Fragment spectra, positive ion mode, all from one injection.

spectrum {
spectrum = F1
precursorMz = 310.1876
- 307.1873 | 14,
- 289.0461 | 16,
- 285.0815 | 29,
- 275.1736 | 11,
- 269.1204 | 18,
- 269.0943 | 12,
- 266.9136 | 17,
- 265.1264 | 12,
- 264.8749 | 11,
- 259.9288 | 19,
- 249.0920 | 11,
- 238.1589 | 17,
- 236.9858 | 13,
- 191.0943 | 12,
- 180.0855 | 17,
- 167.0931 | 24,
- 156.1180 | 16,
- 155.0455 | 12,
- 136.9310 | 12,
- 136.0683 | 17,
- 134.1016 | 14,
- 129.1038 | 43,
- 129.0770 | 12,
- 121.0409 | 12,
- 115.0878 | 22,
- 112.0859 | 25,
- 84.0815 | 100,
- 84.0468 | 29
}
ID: By mass alone: 84.0815 C5H10N+. Possible markers: 84.0815 (lysine or pipecolate immonium). No confident formula. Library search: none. Eluted at 129 s.

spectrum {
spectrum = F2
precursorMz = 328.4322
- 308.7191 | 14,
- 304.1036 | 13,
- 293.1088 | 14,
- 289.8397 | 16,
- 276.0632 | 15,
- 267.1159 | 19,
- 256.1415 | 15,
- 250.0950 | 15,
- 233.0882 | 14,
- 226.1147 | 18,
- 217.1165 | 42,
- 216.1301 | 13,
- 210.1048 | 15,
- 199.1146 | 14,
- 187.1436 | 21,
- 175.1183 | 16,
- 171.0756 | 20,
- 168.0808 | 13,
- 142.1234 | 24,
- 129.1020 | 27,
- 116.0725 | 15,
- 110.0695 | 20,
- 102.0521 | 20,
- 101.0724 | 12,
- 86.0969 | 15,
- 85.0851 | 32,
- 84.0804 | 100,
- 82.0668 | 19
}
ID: By mass alone: 86.0969 C5H12N+, 84.0804 C5H10N+. Possible markers: 86.0969 (leucine or isoleucine immonium), 84.0804 (lysine or pipecolate immonium). No confident formula. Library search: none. Eluted at 129 s.

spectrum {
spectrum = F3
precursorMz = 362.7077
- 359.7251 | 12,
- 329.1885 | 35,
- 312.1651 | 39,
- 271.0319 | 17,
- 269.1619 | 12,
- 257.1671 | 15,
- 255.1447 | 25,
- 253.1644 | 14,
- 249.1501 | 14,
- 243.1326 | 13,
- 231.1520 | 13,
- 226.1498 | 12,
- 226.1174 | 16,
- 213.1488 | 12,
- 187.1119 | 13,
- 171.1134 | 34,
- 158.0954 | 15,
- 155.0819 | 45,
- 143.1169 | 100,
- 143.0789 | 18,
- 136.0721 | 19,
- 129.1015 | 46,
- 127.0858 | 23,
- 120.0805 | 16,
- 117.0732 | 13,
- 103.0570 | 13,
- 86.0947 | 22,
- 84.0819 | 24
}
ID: By mass alone: 120.0805 C8H10N+. Possible markers: 120.0805 (phenylalanine immonium). No confident formula. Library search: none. Eluted at 131 s.

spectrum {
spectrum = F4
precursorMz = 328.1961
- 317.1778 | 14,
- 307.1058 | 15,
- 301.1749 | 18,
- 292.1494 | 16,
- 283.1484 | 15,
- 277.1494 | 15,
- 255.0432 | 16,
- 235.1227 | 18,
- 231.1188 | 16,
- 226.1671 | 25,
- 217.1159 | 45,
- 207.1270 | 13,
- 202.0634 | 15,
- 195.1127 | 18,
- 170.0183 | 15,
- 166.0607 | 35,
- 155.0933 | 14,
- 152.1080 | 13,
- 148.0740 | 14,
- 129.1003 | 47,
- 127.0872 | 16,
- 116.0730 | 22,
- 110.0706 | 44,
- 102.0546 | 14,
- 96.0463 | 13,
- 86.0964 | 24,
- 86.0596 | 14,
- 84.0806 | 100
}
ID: By mass alone: 127.0872 C6H11N2O+, 110.0706 C5H8N3+, 102.0546 C4H8NO2+, 86.0964 C5H12N+, 86.0596 C4H8NO+, 84.0806 C5H10N+. Possible markers: 110.0706 (histidine immonium), 86.0964 (leucine or isoleucine immonium), 84.0806 (lysine or pipecolate immonium). No confident formula. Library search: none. Eluted at 131 s.

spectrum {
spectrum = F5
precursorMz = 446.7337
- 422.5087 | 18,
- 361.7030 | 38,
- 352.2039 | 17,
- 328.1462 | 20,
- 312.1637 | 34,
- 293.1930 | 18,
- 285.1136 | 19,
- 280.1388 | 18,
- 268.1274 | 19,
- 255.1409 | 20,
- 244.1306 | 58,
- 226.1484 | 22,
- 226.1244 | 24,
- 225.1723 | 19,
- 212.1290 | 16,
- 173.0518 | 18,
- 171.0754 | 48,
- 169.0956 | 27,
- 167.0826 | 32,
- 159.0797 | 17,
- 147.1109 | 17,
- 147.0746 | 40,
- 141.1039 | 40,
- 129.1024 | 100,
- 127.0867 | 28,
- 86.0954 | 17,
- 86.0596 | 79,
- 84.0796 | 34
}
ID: By mass alone: 129.1024 C6H13N2O+, 86.0596 C4H8NO+. No confident formula. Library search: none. Eluted at 133 s.

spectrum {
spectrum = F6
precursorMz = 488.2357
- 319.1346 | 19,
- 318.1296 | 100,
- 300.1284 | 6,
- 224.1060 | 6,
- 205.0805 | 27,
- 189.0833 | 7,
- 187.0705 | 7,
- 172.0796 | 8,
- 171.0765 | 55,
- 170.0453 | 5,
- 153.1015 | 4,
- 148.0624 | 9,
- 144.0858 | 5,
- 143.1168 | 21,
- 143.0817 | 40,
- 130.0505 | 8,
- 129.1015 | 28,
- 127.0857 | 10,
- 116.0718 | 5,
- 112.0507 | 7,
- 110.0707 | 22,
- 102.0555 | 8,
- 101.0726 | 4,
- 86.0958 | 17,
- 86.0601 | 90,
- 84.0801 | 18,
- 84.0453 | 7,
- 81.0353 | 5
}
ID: Tentatively CC(C)CC(NC(=O)CN)C(=O)N1CC(O)CC1C(=O)NCC(=O)NC(CCC(=O)O)C(=O)O or a related isomer (C20H33N5O9, [M+H]+). Eluted at 133 s.
Structure candidates for C20H33N5O9 [M+H]+, most likely first: 0.41 CC(C)CC(NC(=O)CN)C(=O)N1CC(O)CC1C(=O)NCC(=O)NC(CCC(=O)O)C(=O)O | 0.04 CCC(C)C(NC(=O)CN)C(=O)N1CC(O)CC1C(=O)NCC(=O)NC(CCC(=O)O)C(=O)O (in silico) | 0.55 not listed
Peak assignments: 84.0453 C4H6NO+ | 84.0801 C5H10N+ | 86.0601 C4H8NO+ | 86.0958 C5H12N+ | 102.0555 C4H8NO2+ | 110.0707 C5H8N3+ | 112.0507 C4H6N3O+ | 127.0857 C6H11N2O+ | 129.1015 C6H13N2O+ | 130.0505 C5H8NO3+ | 143.0817 C6H11N2O2+ | 148.0624 C6H6N5+ | 153.1015 C8H13N2O+ | 171.0765 C7H11N2O3+ | 187.0705 C7H11N2O4+ | 224.1060 C15H14NO+ | 318.1296 C12H20N3O7+

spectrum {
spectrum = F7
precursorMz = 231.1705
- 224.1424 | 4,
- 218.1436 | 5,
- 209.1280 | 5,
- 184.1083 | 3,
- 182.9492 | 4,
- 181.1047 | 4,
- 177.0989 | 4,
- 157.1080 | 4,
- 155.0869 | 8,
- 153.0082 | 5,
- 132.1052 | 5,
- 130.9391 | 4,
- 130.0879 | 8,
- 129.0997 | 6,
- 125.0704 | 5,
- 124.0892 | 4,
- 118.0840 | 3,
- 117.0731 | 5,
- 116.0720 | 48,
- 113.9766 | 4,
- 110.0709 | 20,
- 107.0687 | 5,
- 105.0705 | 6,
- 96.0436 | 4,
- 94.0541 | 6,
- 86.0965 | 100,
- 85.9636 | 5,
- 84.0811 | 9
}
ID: Tentatively H-Ile-Val-OH, CCC(C)C(N)C(=O)NC(C(=O)O)C(C)C or a related isomer (C11H22N2O3, [M+H]+). This scan alone may not settle the call. Eluted at 135 s.
Structure candidates for C11H22N2O3 [M+H]+, most likely first: 0.10 H-Ile-Val-OH, CCC(C)C(N)C(=O)NC(C(=O)O)C(C)C | 0.08 Leucylvaline, CC(C)CC(N)C(=O)NC(C(=O)O)C(C)C | 0.82 not listed
Peak assignments: 84.0811 C5H10N+ | 86.0965 C5H12N+ | 96.0436 C5H6NO+ | 105.0705 C8H9+ | 125.0704 C6H9N2O+

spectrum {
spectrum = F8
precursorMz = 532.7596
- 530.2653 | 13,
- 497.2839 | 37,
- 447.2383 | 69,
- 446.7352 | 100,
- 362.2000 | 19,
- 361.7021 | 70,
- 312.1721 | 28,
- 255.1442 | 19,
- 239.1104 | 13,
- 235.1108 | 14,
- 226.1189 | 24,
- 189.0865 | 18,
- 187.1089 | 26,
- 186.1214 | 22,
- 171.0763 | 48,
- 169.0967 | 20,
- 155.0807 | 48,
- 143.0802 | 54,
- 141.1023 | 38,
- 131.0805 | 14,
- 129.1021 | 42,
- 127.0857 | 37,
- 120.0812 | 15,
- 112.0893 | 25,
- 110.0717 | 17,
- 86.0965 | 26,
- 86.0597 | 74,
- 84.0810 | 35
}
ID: By mass alone: 171.0763 C7H11N2O3+, 131.0805 C5H11N2O2+, 120.0812 C8H10N+, 86.0965 C5H12N+, 86.0597 C4H8NO+, 84.0810 C5H10N+. Possible markers: 86.0965 (leucine or isoleucine immonium), 84.0810 (lysine or pipecolate immonium). No confident formula. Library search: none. Eluted at 135 s.

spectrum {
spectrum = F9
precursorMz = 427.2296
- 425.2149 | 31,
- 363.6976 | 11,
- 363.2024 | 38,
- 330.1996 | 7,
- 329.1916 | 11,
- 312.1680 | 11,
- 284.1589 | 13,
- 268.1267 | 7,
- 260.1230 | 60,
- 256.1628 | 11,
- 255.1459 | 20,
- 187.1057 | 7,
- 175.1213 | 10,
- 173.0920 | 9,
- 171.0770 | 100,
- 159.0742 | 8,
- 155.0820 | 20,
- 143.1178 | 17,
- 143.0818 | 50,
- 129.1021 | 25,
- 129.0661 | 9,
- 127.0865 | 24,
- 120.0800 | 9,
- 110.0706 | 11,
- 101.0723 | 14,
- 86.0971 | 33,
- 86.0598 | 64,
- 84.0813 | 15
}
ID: By mass alone: 173.0920 C7H13N2O3+, 120.0800 C8H10N+, 110.0706 C5H8N3+, 86.0971 C5H12N+, 86.0598 C4H8NO+, 84.0813 C5H10N+. Possible markers: 86.0971 (leucine or isoleucine immonium). No confident formula. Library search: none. Eluted at 137 s.

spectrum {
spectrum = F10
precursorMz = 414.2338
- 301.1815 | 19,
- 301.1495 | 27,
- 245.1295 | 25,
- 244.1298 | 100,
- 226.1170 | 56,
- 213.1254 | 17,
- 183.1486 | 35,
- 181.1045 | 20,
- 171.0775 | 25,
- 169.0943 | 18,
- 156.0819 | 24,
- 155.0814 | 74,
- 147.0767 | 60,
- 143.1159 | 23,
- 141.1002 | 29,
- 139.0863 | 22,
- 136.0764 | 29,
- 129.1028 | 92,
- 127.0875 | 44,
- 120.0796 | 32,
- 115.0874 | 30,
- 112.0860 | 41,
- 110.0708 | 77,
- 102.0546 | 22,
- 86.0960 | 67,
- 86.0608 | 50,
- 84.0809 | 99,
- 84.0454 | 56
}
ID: Ion C18H32N5O6+, likely [M+H]+ of C18H31N5O6; structure open. This scan alone may not settle the call. Eluted at 137 s.
Peak assignments: 84.0809 C5H10N+ | 86.0608 C4H8NO+ | 86.0960 C5H12N+ | 102.0546 C4H8NO2+ | 110.0708 C5H8N3+ | 112.0860 C5H10N3+ | 115.0874 C5H11N2O+ | 127.0875 C6H11N2O+ | 129.1028 C6H13N2O+ | 136.0764 C8H10NO+ | 139.0863 C7H11N2O+ | 147.0767 C5H11N2O3+ | 155.0814 C7H11N2O2+ | 183.1486 C10H19N2O+ | 213.1254 C13H15N3+• | 244.1298 C10H18N3O4+ | 301.1495 C12H21N4O5+

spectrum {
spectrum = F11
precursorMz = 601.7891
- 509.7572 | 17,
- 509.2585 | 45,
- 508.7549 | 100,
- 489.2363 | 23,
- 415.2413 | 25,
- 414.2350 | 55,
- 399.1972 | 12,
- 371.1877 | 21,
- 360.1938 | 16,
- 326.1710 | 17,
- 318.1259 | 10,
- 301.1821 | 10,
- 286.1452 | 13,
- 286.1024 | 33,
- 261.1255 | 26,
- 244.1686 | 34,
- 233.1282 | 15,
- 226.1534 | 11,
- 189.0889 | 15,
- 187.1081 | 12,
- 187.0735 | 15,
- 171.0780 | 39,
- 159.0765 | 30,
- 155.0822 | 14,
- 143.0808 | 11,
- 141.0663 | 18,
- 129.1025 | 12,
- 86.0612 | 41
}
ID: By mass alone: 159.0765 C6H11N2O3+, 143.0808 C6H11N2O2+, 129.1025 C6H13N2O+. No confident formula. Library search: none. Eluted at 144 s.

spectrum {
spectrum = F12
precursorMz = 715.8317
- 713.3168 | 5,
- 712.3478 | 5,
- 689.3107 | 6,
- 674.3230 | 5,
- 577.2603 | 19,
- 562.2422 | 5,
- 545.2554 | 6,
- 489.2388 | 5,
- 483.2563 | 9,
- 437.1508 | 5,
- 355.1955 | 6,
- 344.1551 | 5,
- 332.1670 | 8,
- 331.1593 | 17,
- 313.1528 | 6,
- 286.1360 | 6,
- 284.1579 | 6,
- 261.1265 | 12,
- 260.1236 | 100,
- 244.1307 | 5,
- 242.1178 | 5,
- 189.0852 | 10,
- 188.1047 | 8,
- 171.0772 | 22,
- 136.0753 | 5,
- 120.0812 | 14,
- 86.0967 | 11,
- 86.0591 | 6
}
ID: By mass alone: 120.0812 C8H10N+, 86.0967 C5H12N+, 86.0591 C4H8NO+. No confident formula. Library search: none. Eluted at 149 s.

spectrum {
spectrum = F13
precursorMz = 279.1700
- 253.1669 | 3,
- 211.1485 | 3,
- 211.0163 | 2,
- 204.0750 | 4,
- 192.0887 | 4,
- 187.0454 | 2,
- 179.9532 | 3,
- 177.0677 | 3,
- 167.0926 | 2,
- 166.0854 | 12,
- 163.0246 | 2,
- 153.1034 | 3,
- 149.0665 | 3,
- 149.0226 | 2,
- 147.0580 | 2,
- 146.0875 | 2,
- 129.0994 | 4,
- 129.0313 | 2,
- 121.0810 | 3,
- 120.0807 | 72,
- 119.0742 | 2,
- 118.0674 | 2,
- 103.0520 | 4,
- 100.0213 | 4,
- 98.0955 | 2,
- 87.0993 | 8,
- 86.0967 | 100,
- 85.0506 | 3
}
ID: Ion C15H23N2O3+, likely [M+H]+ of C15H22N2O3; structure open. This scan alone may not settle the call. Eluted at 150 s.
Structure candidates for C15H22N2O3 [M+H]+, most likely first: 0.08 H-Leu-Phe-OH, CC(C)CC(N)C(=O)NC(Cc1ccccc1)C(=O)O | 0.07 H-Ile-Phe, CCC(C)C(N)C(=O)NC(Cc1ccccc1)C(=O)O | 0.85 not listed
Peak assignments: 86.0967 C5H12N+ | 120.0807 C8H10N+ | 166.0854 C9H12NO2+

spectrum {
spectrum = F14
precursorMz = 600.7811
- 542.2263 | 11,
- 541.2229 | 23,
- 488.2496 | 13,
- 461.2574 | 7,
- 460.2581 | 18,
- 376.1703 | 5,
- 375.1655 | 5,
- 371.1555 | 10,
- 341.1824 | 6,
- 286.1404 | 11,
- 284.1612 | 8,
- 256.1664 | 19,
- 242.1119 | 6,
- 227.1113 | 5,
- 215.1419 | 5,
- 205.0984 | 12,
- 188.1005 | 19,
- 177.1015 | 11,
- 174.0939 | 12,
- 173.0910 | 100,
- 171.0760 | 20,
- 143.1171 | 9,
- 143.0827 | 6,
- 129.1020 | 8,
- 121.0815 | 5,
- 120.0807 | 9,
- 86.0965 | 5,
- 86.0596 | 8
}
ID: By mass alone: 171.0760 C7H11N2O3+, 120.0807 C8H10N+, 86.0965 C5H12N+, 86.0596 C4H8NO+. No confident formula. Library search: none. Eluted at 152 s.

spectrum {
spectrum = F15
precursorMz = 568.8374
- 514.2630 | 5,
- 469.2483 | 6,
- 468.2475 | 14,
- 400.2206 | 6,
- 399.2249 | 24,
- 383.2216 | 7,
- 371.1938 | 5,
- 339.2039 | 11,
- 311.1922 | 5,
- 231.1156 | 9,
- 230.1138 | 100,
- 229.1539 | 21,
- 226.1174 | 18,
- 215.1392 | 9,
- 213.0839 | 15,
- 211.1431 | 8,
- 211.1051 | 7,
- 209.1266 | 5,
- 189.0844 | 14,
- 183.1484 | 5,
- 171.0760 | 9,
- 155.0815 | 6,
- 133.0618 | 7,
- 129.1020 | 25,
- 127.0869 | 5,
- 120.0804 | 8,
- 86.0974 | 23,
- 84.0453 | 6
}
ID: By mass alone: 171.0760 C7H11N2O3+, 120.0804 C8H10N+, 84.0453 C4H6NO+. No confident formula. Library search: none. Eluted at 152 s.

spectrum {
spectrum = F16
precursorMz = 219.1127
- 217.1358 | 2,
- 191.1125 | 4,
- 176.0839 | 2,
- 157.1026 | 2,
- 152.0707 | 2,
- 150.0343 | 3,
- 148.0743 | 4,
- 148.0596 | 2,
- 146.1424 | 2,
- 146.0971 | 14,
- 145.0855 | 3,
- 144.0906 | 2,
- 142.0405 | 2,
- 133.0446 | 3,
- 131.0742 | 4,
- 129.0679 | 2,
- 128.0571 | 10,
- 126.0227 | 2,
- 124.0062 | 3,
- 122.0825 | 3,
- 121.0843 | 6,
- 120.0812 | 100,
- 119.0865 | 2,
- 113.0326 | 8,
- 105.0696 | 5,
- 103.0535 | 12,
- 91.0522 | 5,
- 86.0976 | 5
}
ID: Ion C12H15N2O2+, likely [M+H]+ of C12H14N2O2; structure open. Class: Carboxylic acids and derivatives. This scan alone may not settle the call. Eluted at 152 s.
Structure candidates for C12H14N2O2 [M+H]+, most likely first: 0.47 Cyclo(L-Phe-Ala), CC1NC(=O)C(Cc2ccccc2)NC1=O | 0.53 not listed
Peak assignments: 103.0535 C8H7+ | 105.0696 C8H9+ | 120.0812 C8H10N+ loss of C4H5NO2 | 146.0971 C10H12N+ loss of C2H3NO2

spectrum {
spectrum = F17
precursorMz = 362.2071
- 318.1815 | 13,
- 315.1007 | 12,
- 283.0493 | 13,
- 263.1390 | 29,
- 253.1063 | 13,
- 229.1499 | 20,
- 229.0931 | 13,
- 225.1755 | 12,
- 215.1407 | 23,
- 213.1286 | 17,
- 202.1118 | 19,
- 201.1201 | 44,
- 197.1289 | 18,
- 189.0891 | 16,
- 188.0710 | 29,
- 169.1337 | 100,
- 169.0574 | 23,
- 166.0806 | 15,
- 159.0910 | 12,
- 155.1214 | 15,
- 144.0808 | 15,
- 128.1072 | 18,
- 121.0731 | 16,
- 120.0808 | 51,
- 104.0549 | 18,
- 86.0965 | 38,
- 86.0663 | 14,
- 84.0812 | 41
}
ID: Ion C19H28N3O4+, likely [M+H]+ of C19H27N3O4; structure open. Eluted at 153 s.
Peak assignments: 84.0812 C5H10N+ | 86.0965 C5H12N+ | 120.0808 C8H10N+ | 128.1072 C7H14NO+ | 144.0808 C10H10N+ | 159.0910 C10H11N2+ | 169.1337 C9H17N2O+ | 188.0710 C11H10NO2+ | 189.0891 C10H11N3O+• | 197.1289 C10H17N2O2+ | 213.1286 C15H17O+ | 215.1407 C13H17N3+• | 253.1063 C11H15N3O4+• | 263.1390 C14H19N2O3+ loss of C5H9NO | 318.1815 C17H24N3O3+ loss of C2H4O

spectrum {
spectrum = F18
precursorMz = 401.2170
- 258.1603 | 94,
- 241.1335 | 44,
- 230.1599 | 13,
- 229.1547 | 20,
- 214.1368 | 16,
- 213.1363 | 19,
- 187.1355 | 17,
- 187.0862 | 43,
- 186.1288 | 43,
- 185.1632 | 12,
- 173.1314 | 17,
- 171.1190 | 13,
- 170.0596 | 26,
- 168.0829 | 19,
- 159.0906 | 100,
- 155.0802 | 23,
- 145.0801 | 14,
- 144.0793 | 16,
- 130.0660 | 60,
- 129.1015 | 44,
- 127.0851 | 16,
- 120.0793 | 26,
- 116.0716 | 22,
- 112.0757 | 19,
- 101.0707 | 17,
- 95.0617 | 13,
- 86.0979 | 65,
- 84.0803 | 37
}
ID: Ion formula C21H29N4O4+; adduct and structure open. Eluted at 153 s.
Peak assignments: 84.0803 C5H10N+ | 101.0707 C4H9N2O+ | 112.0757 C6H10NO+ | 129.1015 C6H13N2O+ | 130.0660 C9H8N+ | 170.0596 C11H8NO+ | 186.1288 C13H16N+ | 187.0862 C11H11N2O+ | 187.1355 C13H17N+• | 229.1547 C11H21N2O3+ | 241.1335 C15H17N2O+ | 258.1603 C15H20N3O+

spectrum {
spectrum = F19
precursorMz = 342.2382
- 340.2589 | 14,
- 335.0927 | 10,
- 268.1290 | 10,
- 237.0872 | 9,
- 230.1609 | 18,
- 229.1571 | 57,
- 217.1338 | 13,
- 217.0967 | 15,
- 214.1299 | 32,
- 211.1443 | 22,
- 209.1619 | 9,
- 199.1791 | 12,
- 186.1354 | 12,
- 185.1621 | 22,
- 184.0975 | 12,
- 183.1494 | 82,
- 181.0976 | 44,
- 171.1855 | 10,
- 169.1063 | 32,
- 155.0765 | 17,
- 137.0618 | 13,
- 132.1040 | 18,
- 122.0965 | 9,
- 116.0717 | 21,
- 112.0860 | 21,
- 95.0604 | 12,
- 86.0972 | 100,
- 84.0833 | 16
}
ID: Ion C17H32N3O4+, likely [M+H]+ of C17H31N3O4; structure open. Eluted at 154 s.
Structure candidates for C17H31N3O4 [M+H]+, most likely first: 0.19 Pro-Ile-Ile, CCC(C)C(NC(=O)C(NC(=O)C1CCCN1)C(C)CC)C(=O)O | 0.07 Leu-Pro-Ile, CCC(C)C(NC(=O)C1CCCN1C(=O)C(N)CC(C)C)C(=O)O | 0.07 diprotin A, CCC(C)C(N)C(=O)N1CCCC1C(=O)NC(C(=O)O)C(C)CC | 0.67 not listed
Peak assignments: 86.0972 C5H12N+ | 95.0604 C5H7N2+ | 112.0860 C5H10N3+ | 122.0965 C8H12N+ | 171.1855 C10H23N2+ | 181.0976 C9H13N2O2+ | 183.1494 C10H19N2O+ | 184.0975 C9H14NO3+ | 211.1443 C11H19N2O2+ | 229.1571 C14H19N3+•

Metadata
MS platform: maXis
This injection: run type: medium control; medium: fecal culture medium with bile salts; time: 72 h anaerobic incubation; extract: methanol; strain: Propionibacterium acnes HL044PA1; method: polar C18 reverse phase, positive ESI, maXis Q-ToF
Dataset: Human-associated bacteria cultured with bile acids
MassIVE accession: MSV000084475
